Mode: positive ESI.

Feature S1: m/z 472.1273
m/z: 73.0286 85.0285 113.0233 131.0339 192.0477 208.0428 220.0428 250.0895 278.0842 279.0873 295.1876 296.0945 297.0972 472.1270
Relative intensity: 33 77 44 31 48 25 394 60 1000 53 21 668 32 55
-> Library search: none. Ranked ion formulas (unconfirmed): C20H26NO10S+, score 0.31. Precursor loses C6H8O6 to 296.0945. By mass alone: 85.0285 C4H5O2+. It comes off at 142 s.

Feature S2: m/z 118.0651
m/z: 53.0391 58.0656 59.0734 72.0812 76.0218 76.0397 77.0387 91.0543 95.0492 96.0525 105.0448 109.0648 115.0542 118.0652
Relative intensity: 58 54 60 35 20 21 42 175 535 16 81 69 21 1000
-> Composition C8H8N+; not identified further. It comes off at 143 s.

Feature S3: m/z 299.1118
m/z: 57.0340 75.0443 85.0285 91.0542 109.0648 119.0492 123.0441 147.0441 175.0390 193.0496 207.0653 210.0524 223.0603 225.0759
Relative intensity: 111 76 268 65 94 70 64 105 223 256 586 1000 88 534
ion: [C3H5O+] [C3H7O2+] [C4H5O2+] [C7H7+] [C7H9O+ (C7H10O6 lost)] [C8H7O+ (C6H12O6 lost)] [C7H7O2+ (C7H12O5 lost)] [C9H7O2+ (C5H12O5 lost)] - [C10H9O4+ (C4H10O3 lost)] [C11H11O4+ (C3H8O3 lost)] [C10H10O5+•] [C11H11O5+ (C3H8O2 lost)] [C11H13O5+ (C3H6O2 lost)]
-> C14H19O7+; most likely C14H18O7 as [M+H]+. No structure assigned. (p = 0.85). It comes off at 143 s.
Chance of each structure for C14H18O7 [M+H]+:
COc1cc(C=CC(=O)O)cc(OC)c1OCC(O)CO (in silico): 0.05
COc1cc(C=CC(=O)O)cc(OC)c1OC(CO)CO (in silico): 0.05
other: 0.90

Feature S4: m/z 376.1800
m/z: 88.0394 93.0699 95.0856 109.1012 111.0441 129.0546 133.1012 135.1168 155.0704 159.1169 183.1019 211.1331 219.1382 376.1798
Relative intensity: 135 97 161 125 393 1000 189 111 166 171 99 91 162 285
ion: [C3H6NO2+] [C7H9+] [C7H11+] [C8H13+] [C6H7O2+] [C6H9O3+] [C10H13+] [C10H15+] [C8H11O3+] [C12H15+] [C10H15O3+ (C7H15NO3S lost)] [C12H19O3+ (C5H11NO3S lost)] [C14H19O2+ (C3H11NO4S lost)] [C17H30NO6S+ (precursor)]
-> Tentative composition C17H30NO6S+. (p = 0.78). It comes off at 144 s.

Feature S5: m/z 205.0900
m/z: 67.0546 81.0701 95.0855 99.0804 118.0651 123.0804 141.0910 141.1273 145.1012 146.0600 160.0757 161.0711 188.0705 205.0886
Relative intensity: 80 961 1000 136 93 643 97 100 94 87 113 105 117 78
ion: [C5H7+ (C4H10O3S lost)] [C6H9+ (C3H8O3S lost)] [C7H11+ (C2H6O3S lost)] [C6H11O+ (C3H6O2S lost)] - [C8H11O+ (CH6O2S lost)] [C8H13O2+ (CH4OS lost)] [C9H17O+ (O2S lost)] - - - - - [C9H17O3S+ (precursor)]
-> Tentative composition C9H17O3S+. (p = 0.78). It comes off at 144 s.
Chance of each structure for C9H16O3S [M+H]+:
C[S+]([O-])CCCCC1CCC(=O)O1 (in silico): 0.10
other: 0.90

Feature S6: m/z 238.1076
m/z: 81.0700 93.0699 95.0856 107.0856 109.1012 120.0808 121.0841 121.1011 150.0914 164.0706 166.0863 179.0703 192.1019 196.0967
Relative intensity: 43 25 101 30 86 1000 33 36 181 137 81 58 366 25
ion: [C6H9+ (C6H7NO4 lost)] - [C7H11+ (C5H5NO4 lost)] - [C8H13+ (C4H3NO4 lost)] [C8H10N+ (C4H6O4 lost)] - - [C9H12NO+ (C3H4O3 lost)] [C9H10NO2+ (C3H6O2 lost)] [C9H12NO2+ (C3H4O2 lost)] [C10H11O3+ (C2H5NO lost)] [C11H14NO2+ (CH2O2 lost)] -
-> C12H16NO4+; most likely C12H15NO4 as [M+H]+. No structure assigned. Class: Carboxylic acids and derivatives. (p = 0.97). It comes off at 145 s.
Chance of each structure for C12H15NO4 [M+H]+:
N-lactoyl-phenylalanine, CC(O)C(=O)NC(Cc1ccccc1)C(=O)O: 0.21
other: 0.79

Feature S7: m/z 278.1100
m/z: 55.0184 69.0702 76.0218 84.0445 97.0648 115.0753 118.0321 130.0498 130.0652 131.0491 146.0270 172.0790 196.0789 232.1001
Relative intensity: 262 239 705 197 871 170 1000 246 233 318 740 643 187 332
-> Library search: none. Formula: undetermined. By mass alone: 130.0498 C5H8NO3+, 97.0648 C6H9O+, 84.0445 C4H6NO+, 69.0702 C5H9+, 55.0184 C3H3O+. It comes off at 145 s.

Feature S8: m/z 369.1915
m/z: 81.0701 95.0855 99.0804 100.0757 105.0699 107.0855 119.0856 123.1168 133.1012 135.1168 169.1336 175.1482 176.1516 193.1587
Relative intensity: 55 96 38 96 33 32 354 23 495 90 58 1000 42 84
ion: [C6H9+] [C7H11+] - - - - [C9H11+] - [C10H13+] [C10H15+] - [C13H19+ (C6H10O7 lost)] - [C13H21O+ (C6H8O6 lost)]
-> Tentative composition C19H29O7+. (p = 0.76). It comes off at 145 s.

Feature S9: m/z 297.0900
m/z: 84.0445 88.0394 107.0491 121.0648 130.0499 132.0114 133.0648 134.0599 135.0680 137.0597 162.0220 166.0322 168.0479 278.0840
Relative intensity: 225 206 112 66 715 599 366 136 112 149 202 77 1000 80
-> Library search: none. Ranked ion formulas (unconfirmed): C13H17N2O4S+, score 0.77. Top candidate: [M+H]+ of C13H16N2O4S. Under C13H17N2O4S+: fragments: 168.0479 C8H10NOS+, 166.0322 C8H8NOS+, 162.0220 C5H8NO3S+, 137.0597 C8H9O2+, 134.0599 C8H8NO+, 133.0648 C9H9O+, 132.0114 C4H6NO2S+, 130.0499 C5H8NO3+, 121.0648 C8H9O+, 107.0491 C7H7O+, 88.0394 C3H6NO2+, 84.0445 C4H6NO+. Precursor loses C5H7NO3 to 168.0479. It comes off at 146 s.

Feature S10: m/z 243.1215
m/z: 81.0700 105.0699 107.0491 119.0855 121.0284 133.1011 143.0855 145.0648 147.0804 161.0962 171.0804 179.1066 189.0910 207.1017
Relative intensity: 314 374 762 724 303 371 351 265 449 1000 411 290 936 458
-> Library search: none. Formula: undetermined. Precursor loses 2 H2O to 207.1017, 3 H2O to 189.0910, CH2O2 + H2O to 179.1066, C6H10O5 to 81.0700. By mass alone: 143.0855 C11H11+, 133.1011 C10H13+, 119.0855 C9H11+, 105.0699 C8H9+, 81.0700 C6H9+. It comes off at 146 s.

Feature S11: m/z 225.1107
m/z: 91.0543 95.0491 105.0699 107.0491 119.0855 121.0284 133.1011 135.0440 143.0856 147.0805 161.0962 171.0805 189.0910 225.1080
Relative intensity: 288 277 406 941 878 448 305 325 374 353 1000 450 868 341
ion: [C7H7+ (C5H10O4 lost)] [C6H7O+ (C6H10O3 lost)] [C8H9+ (C4H8O4 lost)] [C7H7O+ (C5H10O3 lost)] [C9H11+ (C3H6O4 lost)] [C7H5O2+ (C5H12O2 lost)] [C10H13+ (C2H4O4 lost)] [C8H7O2+ (C4H10O2 lost)] [C11H11+ (CH6O4 lost)] [C10H11O+ (C2H6O3 lost)] [C11H13O+ (CH2O2 + H2O lost)] [C12H11O+ (3 H2O lost)] [C12H13O2+ (2 H2O lost)] -
-> C12H17O4+; most likely C12H16O4 as [M+H]+. No structure assigned. A better scan would help confirm this. (p = 0.73). It comes off at 146 s.

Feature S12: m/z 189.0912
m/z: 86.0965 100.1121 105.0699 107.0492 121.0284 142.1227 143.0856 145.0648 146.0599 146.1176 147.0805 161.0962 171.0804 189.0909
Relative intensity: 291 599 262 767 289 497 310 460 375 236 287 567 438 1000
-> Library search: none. Formula: undetermined. Precursor loses H2O to 171.0804, CO to 161.0962, CH2O2 to 143.0856, C5H8 to 121.0284. By mass alone: 143.0856 C11H11+, 107.0492 C7H7O+, 105.0699 C8H9+, 100.1121 C6H14N+, 86.0965 C5H12N+. It comes off at 147 s.

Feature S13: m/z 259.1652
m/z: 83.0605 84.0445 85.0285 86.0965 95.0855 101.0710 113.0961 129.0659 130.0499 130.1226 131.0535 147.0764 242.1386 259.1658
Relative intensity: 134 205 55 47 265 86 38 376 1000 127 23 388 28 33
ion: [C4H7N2+ (C8H16O4 lost)] [C4H6NO+ (C8H17NO3 lost)] [C4H5O2+ (C8H18N2O2 lost)] [C5H12N+ (C7H11NO4 lost)] [C7H11+ (C5H12N2O4 lost)] [C4H9N2O+ (C8H14O3 lost)] - [C5H9N2O2+ (C7H14O2 lost)] [C5H8NO3+ (C7H15NO lost)] [C7H16NO+ (C5H7NO3 lost)] - [C5H11N2O3+ (C7H12O lost)] - [C12H23N2O4+ (precursor)]
-> Tentatively 4-methylhexanoylglutamine, CCC(C)CCC(=O)NC(CCC(N)=O)C(=O)O or a related isomer (C12H22N2O4, [M+H]+). Class: Carboxylic acids and derivatives. (p = 0.53). It comes off at 148 s.
Chance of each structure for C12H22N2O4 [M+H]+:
Gln-C7:0, CCCCCCC(=O)NC(CCC(N)=O)C(=O)O: 0.30
4-methylhexanoylglutamine, CCC(C)CCC(=O)NC(CCC(N)=O)C(=O)O: 0.14
CC(C)CCCC(=O)NC(CCC(N)=O)C(=O)O (in silico): 0.04
other: 0.52

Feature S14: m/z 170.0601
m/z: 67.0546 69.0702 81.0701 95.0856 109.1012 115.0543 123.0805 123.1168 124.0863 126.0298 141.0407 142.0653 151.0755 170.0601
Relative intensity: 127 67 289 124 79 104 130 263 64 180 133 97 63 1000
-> Composition C11H8NO+; not identified further. A better scan would help confirm this. It comes off at 149 s.

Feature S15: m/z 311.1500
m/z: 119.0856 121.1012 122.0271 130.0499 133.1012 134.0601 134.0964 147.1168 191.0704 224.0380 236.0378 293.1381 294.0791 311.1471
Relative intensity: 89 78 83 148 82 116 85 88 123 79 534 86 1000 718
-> Tentative composition C16H23O6+. A better scan would help confirm this. Some main peaks are unassigned, so the spectrum may be mixed. It comes off at 149 s.

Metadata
Sample origin: Homo sapiens
Mass spectrometer: Q Exactive
Preparation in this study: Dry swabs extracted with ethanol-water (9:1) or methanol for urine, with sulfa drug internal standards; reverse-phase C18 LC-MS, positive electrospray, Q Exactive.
Clinical group: healthy
Extract: methanol
Material: urine
Method: C18 positive ESI, Q Exactive
Study: Amerindians UrbanizationGradient
